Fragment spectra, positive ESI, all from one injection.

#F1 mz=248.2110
1. peak 81.070 / 38 "C6H9+"
2. peak 84.081 / 7 "C5H10N+"
3. peak 95.086 / 9 "C7H11+"
4. peak 98.097 / 6 "C6H12N+"
5. peak 121.102 / 4
6. peak 123.081 / 4
7. peak 123.117 / 58 "C9H15+"
8. peak 140.143 / 8 "C9H18N+"
9. peak 148.039 / 10
10. peak 149.023 / 8
11. peak 202.125 / 4
12. peak 207.138 / 6
13. peak 230.117 / 17
14. peak 248.212 / 100 "precursor"
ID: C15H26N3+; most likely C15H25N3 as [M+H]+. No structure assigned. Retention 365 s.

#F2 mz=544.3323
1. peak 83.086 / 7 "C6H11+"
2. peak 89.060 / 14 "C4H9O2+"
3. peak 133.086 / 8
4. peak 183.102 / 7 "C10H15O3+"
5. peak 201.112 / 100 "C10H17O4+"
6. peak 245.138 / 21 "C12H21O5+"
7. peak 289.164 / 12 "C14H25O6+"
8. peak 333.191 / 6
9. peak 509.296 / 6 "C24H45O11+ loss of H2O + NH3"
ID: [M+NH4]+ of C24H46O12; best candidate, uncertain: O=C(CCCCCCC(=O)OCCOCCOCCOCCO)OCCOCCOCCOCCO. Class: Fatty Acyls. Retention 366 s.
Structure candidates for C24H46O12 [M+NH4]+, most likely first: O=C(CCCCCCC(=O)OCCOCCOCCOCCO)OCCOCCOCCOCCO, p=62%; something else, p=38%

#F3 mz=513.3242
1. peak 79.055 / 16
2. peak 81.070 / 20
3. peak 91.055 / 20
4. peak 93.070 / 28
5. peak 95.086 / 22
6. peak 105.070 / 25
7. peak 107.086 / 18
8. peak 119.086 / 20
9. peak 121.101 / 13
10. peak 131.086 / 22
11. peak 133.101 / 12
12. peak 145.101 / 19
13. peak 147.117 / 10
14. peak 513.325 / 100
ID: By mass alone: 147.117 C11H15+, 145.101 C11H13+, 131.086 C10H11+, 119.086 C9H11+, 107.086 C8H11+, 105.070 C8H9+, 95.086 C7H11+, 93.070 C7H9+, 91.055 C7H7+, 81.070 C6H9+, 79.055 C6H7+. Often a marker: 91.055 (benzyl or tropylium); isomers are possible. No formula scored well. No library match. Retention 368 s.

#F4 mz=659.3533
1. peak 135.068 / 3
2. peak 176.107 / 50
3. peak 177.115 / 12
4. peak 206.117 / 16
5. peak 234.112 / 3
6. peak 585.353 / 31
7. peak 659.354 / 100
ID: Ranked ion formulas (unconfirmed): C35H51N2O10+ (96% of fragment height). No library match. Retention 368 s.

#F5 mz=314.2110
1. peak 95.086 / 2 "C7H11+"
2. peak 107.086 / 2 "C8H11+"
3. peak 133.101 / 2
4. peak 187.135 / 2
5. peak 200.143 / 16 "C14H18N+"
6. peak 214.159 / 5 "C15H20N+"
7. peak 215.167 / 41 "C15H21N+•"
8. peak 261.148 / 2
9. peak 270.221 / 7 "C19H28N+ loss of CO2"
10. peak 279.123 / 2
11. peak 279.159 / 4
12. peak 297.133 / 2
13. peak 314.211 / 100 "precursor"
ID: C20H28NO2+; most likely C20H27NO2 as [M+H]+. No structure assigned. Retention 369 s.

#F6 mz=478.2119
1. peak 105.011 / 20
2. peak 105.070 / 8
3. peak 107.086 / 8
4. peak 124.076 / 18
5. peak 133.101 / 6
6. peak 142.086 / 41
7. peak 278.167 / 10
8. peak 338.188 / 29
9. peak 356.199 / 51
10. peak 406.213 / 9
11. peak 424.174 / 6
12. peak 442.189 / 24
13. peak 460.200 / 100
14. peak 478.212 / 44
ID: By mass alone: 142.086 C7H12NO2+, 124.076 C7H10NO+, 107.086 C8H11+, 105.070 C8H9+. No formula scored well. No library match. Retention 373 s.

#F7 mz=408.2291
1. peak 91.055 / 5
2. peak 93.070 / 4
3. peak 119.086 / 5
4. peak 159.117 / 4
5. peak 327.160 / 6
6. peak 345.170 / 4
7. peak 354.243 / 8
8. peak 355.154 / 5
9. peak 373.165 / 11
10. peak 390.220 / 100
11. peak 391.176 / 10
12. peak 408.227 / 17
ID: Precursor loses H2O to 390.220. By mass alone: 119.086 C9H11+, 91.055 C7H7+. Ranked ion formulas (unconfirmed): C23H35ClNO3+ (65% of fragment height). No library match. Retention 374 s.

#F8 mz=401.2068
1. peak 100.040 / 3 "C4H6NO2+"
2. peak 135.080 / 17 "C9H11O+"
3. peak 145.101 / 3 "C11H13+"
4. peak 147.080 / 6 "C10H11O+"
5. peak 161.096 / 15 "C11H13O+"
6. peak 173.096 / 30 "C12H13O+"
7. peak 234.112 / 61 "C13H16NO3+"
8. peak 401.207 / 100 "precursor"
ID: C22H29N2O5+; most likely C22H28N2O5 as [M+H]+. No structure assigned. Retention 374 s.
Structure candidates for C22H28N2O5 [M+H]+, most likely first: CC(Cc1ccc(OCC2CNC(=O)O2)cc1)NCC(O)COc1ccccc1 (in silico), p=20%; something else, p=80%

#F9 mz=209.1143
1. peak 81.070 / 10 "C6H9+"
2. peak 93.070 / 15 "C7H9+"
3. peak 107.086 / 20 "C8H11+"
4. peak 121.101 / 17
5. peak 131.086 / 10 "C10H11+ loss of H7NaO3"
6. peak 133.101 / 11
7. peak 135.117 / 12 "C10H15+ loss of H3NaO3"
8. peak 145.101 / 14
9. peak 149.096 / 17 "C10H13O+ loss of H5NaO2"
10. peak 149.132 / 19
11. peak 163.112 / 27
12. peak 191.107 / 17
13. peak 191.143 / 18
14. peak 209.115 / 100 "precursor"
ID: Tentative composition C10H18NaO3+. Retention 377 s.

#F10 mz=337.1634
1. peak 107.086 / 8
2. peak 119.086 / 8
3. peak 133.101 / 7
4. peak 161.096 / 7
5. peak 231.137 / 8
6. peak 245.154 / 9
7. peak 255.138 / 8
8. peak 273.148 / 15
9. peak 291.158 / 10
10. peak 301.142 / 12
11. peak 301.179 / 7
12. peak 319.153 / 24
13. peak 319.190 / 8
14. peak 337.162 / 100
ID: Precursor loses H2O to 319.153, 2 H2O to 301.142, CH2O2 to 291.158, CH2O2 + H2O to 273.148. By mass alone: 161.096 C11H13O+, 119.086 C9H11+, 107.086 C8H11+. Ranked ion formulas (unconfirmed): C17H22N4NaO2+ (91% of fragment height). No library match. Retention 377 s.

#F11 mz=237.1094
1. peak 81.070 / 5 "C6H9+"
2. peak 107.086 / 7 "C8H11+"
3. peak 113.060 / 9 "C6H9O2+"
4. peak 119.086 / 6 "C9H11+"
5. peak 145.101 / 6 "C11H13+ loss of H5NaO4"
6. peak 149.096 / 8 "C10H13O+ loss of CH5NaO3"
7. peak 159.117 / 9
8. peak 173.132 / 6
9. peak 177.091 / 5 "C11H13O2+ loss of H5NaO2"
10. peak 177.127 / 7
11. peak 191.106 / 7
12. peak 191.143 / 7
13. peak 219.138 / 15
14. peak 237.110 / 100 "precursor"
ID: Tentative composition C11H18NaO4+. Retention 378 s.

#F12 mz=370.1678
1. peak 81.070 / 10 "C6H9+"
2. peak 84.045 / 76 "C4H6NO+"
3. peak 85.065 / 8 "C5H9O+"
4. peak 94.066 / 18 "C6H8N+"
5. peak 109.065 / 15 "C7H9O+"
6. peak 127.075 / 15 "C7H11O2+"
7. peak 128.053 / 100 "C6H10NS+"
8. peak 184.079 / 12 "C9H14NOS+"
9. peak 307.154 / 9 "C17H23O5+ loss of CH5NS"
10. peak 317.174 / 9
11. peak 335.147 / 16
12. peak 335.184 / 8
13. peak 353.158 / 11
14. peak 370.164 / 13
ID: C18H28NO5S+; most likely C18H27NO5S as [M+H]+. No structure assigned. A better scan would help confirm this. Retention 380 s.

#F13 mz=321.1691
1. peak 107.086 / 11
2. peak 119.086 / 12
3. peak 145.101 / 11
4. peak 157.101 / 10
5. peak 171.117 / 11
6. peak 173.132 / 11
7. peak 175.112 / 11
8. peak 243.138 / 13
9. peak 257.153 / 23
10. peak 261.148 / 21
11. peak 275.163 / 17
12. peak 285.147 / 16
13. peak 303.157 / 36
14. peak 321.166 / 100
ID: Precursor loses C2H4O2 to 261.148, CH2O2 + H2O to 257.153, C6H10O4 to 175.112. By mass alone: 173.132 C13H17+, 171.117 C13H15+, 157.101 C12H13+, 145.101 C11H13+, 119.086 C9H11+, 107.086 C8H11+. No formula scored well. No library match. Retention 380 s.

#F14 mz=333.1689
1. peak 119.086 / 12 "C9H11+"
2. peak 133.101 / 10
3. peak 145.101 / 11 "C11H13+"
4. peak 161.096 / 11 "C11H13O+"
5. peak 171.117 / 11 "C13H15+"
6. peak 227.143 / 11 "C16H19O+"
7. peak 269.154 / 21 "C18H21O2+ loss of CH2O2 + H2O"
8. peak 277.106 / 11
9. peak 287.164 / 20 "C18H23O3+ loss of CH2O2"
10. peak 297.149 / 13 "C19H21O3+ loss of 2 H2O"
11. peak 301.118 / 54
12. peak 315.159 / 45 "C19H23O4+ loss of H2O"
13. peak 315.196 / 11
14. peak 333.169 / 100 "precursor"
ID: Ion formula C19H25O5+; adduct and structure open. A better scan would help confirm this. Retention 382 s.

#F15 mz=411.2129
1. peak 107.049 / 3 "C7H7O+"
2. peak 127.073 / 6
3. peak 135.080 / 19 "C9H11O+"
4. peak 139.073 / 22
5. peak 140.080 / 6
6. peak 151.073 / 6
7. peak 165.088 / 10 "C6H9N6+"
8. peak 167.104 / 2 "C6H11N6+"
9. peak 183.099 / 25 "C6H11N6O+"
10. peak 259.131 / 2 "C12H15N6O+"
11. peak 267.138 / 4
12. peak 277.141 / 10 "C12H17N6O2+"
13. peak 393.203 / 7 "C21H25N6O2+ loss of H2O"
14. peak 411.214 / 100 "precursor"
ID: C21H27N6O3+; most likely C21H26N6O3 as [M+H]+. No structure assigned. Class: Benzene and substituted derivatives. Retention 382 s.
Structure candidates for C21H26N6O3 [M+H]+, most likely first: CC(C)(c1ccc(O)cc1)c1ccc(OCC(O)CNc2nc(N)nc(N)n2)cc1 (in silico), p=21%; something else, p=79%

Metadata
Source given for the study: environmental samples
Acquired on: Q Exactive
Preparation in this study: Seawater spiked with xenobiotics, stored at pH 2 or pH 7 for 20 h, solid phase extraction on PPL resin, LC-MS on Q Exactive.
Run details: dose: 10 ng; material: seawater extracted on PPL resin; treatment: xenobiotic mix spike; setting: coastal seawater pier; time: 20 h; storage ph: 7
Project: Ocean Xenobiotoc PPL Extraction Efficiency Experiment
